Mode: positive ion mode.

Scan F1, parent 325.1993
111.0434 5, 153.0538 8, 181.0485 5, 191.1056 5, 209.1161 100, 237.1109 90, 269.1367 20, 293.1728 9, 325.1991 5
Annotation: Ion C18H29O5+, likely [M+H]+ of C18H28O5; structure open. Eluted at 10.1 min.
Peaks:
111.0434: C6H7O2+
153.0538: C8H9O3+
181.0485: C9H9O4+
191.1056: C12H15O2+
209.1161: C12H17O3+
237.1109: C13H17O4+ loss of C5H12O
269.1367: C14H21O5+ loss of C4H8
293.1728: C17H25O4+ loss of CH4O
325.1991: C18H29O5+ precursor

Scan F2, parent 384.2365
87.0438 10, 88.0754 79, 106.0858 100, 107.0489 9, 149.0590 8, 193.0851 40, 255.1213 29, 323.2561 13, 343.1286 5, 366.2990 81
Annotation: Best ion formula, uncertain: C20H34NO6+. Eluted at 10.0 min.
Peaks:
87.0438: C4H7O2+
107.0489: C7H7O+
149.0590: C9H9O2+
193.0851: C11H13O3+
255.1213: C13H19O5+

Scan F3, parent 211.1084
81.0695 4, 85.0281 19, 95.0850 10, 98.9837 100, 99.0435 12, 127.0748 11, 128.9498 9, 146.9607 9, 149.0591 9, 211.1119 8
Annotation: Ion C8H20O4P+, likely [M+H]+ of C8H19O4P; structure open. Likely class: Organic phosphoric acids and derivatives. Eluted at 10.2 min.
Possible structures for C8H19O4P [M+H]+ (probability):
Di-n-butyl phosphate, CCCCOP(=O)(O)OCCCC, p=0.28
Octyl dihydrogen phosphate, CCCCCCCCOP(=O)(O)O, p=0.03
other, p=0.69
Peaks:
81.0695: C6H9+
95.0850: C7H11+
98.9837: H4O4P+

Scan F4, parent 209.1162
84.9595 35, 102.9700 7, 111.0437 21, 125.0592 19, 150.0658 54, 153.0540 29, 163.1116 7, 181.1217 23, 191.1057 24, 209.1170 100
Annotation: Ion formula C12H17O3+; adduct and structure open. Eluted at 10.1 min.
Peaks:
111.0437: C6H7O2+ loss of C6H10O
125.0592: C7H9O2+ loss of C5H8O
153.0540: C8H9O3+ loss of C4H8
163.1116: C11H15O+ loss of CH2O2
181.1217: C11H17O2+ loss of CO
191.1057: C12H15O2+ loss of H2O
209.1170: C12H17O3+ precursor

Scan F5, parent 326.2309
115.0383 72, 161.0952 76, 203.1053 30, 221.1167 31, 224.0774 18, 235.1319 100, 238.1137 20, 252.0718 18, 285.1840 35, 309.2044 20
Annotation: Best ion formula, uncertain: C18H32NO4+. Eluted at 10.2 min.

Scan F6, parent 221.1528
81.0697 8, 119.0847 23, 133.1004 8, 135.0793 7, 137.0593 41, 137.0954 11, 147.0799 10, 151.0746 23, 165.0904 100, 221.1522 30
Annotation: [M+H]+ of C14H20O2; best candidate, uncertain: 2,6-Di-tert-butyl-1,4-benzoquinone, CC(C)(C)C1=CC(=O)C=C(C(C)(C)C)C1=O. Eluted at 10.2 min.
Possible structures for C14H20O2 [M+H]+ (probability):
2,6-Di-tert-butyl-1,4-benzoquinone, CC(C)(C)C1=CC(=O)C=C(C(C)(C)C)C1=O, p=0.61
CC(C)(C)C1=CC(=O)C(C(C)(C)C)=CC1=O, p=0.07
2,2,5,7,8-Pentamethyl-6-chromanol, Cc1c(C)c2c(c(C)c1O)CCC(C)(C)O2, p=0.06
2,6-di(butan-2-yl)cyclohexa-2,5-diene-1,4-dione, CCC(C)C1=CC(=O)C=C(C(C)CC)C1=O, p=0.04
other, p=0.22
Peaks:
81.0697: C6H9+
119.0847: C9H11+
133.1004: C10H13+ loss of C4H8O2
135.0793: C9H11O+ loss of C5H10O
137.0593: C8H9O2+ loss of C6H12
137.0954: C9H13O+ loss of C5H8O
147.0799: C10H11O+ loss of C4H10O
151.0746: C9H11O2+ loss of C5H10
165.0904: C10H13O2+ loss of C4H8
221.1522: C14H21O2+ precursor

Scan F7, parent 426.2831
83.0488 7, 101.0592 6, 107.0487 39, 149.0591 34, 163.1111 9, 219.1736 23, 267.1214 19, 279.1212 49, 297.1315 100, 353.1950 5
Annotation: Ion C23H40NO6+, likely [M+NH4]+ of C23H36O6; structure open. Eluted at 10.1 min.
Possible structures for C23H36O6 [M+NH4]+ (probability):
CC(C)(C)c1cc(CCC(=O)OCC2(CO)COCOC2)cc(C(C)(C)C)c1O (in silico), p=0.13
other, p=0.87
Peaks:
83.0488: C5H7O+
101.0592: C5H9O2+
107.0487: C7H7O+
149.0591: C9H9O2+
163.1111: C11H15O+
219.1736: C15H23O+
267.1214: C14H19O5+
297.1315: C15H21O6+
353.1950: C19H29O6+ loss of C4H11N

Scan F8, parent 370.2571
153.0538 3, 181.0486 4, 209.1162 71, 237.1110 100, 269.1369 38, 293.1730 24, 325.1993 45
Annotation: Best ion formula, uncertain: C20H36NO5+. Eluted at 10.1 min.
Peaks:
209.1162: C12H17O3+
269.1369: C14H21O5+
293.1730: C17H25O4+ loss of C3H11NO
325.1993: C18H29O5+ loss of C2H7N

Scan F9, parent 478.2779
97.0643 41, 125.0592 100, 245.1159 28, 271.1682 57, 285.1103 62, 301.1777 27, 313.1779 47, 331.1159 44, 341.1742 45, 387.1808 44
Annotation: Best ion formula, uncertain: C26H40NO7+. Eluted at 10.0 min.
Peaks:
97.0643: C6H9O+
125.0592: C7H9O2+
245.1159: C15H17O3+
271.1682: C18H23O2+
301.1777: C19H25O3+
313.1779: C20H25O3+

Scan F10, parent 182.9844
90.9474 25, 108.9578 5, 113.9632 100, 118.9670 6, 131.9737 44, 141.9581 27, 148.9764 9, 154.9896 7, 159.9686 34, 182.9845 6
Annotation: Probably not a sample metabolite as such: iron adduct ion, FeC5H7N2O2+. Eluted at 10.0 min.

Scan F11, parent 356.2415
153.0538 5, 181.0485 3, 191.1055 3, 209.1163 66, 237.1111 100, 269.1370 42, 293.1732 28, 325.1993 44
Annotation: Best ion formula, uncertain: C19H34NO5+. Another ion of the same compound would help confirm this. Eluted at 10.1 min.
Peaks:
153.0538: C8H9O3+
209.1163: C12H17O3+
269.1370: C14H21O5+ loss of C5H13N
293.1732: C17H25O4+ loss of C2H9NO
325.1993: C18H29O5+ loss of CH5N

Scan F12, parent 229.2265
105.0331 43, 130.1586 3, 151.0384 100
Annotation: Ion formula C13H29N2O+; adduct and structure open. This scan alone may not settle the call. Eluted at 9.9 min.

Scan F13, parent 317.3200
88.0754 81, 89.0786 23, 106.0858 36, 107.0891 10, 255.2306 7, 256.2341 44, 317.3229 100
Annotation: By mass alone: 106.0858 C4H12NO2+, 88.0754 C4H10NO+. Eluted at 10.0 min.

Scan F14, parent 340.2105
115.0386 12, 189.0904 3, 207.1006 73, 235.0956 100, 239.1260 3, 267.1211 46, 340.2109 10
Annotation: Best ion formula, uncertain: C18H30NO5+. Eluted at 10.2 min.
Peaks:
115.0386: C5H7O3+
207.1006: C12H15O3+
267.1211: C14H19O5+ loss of C4H11N
340.2109: C18H30NO5+ precursor

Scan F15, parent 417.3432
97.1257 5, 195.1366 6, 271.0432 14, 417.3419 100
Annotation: Best ion formula, uncertain: C24H46N2NaO2+. Another ion of the same compound would help confirm this. Eluted at 10.0 min.

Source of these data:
Instrument: Q Exactive
Sample: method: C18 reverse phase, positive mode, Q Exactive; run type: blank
Title: Soil DOM
Keywords: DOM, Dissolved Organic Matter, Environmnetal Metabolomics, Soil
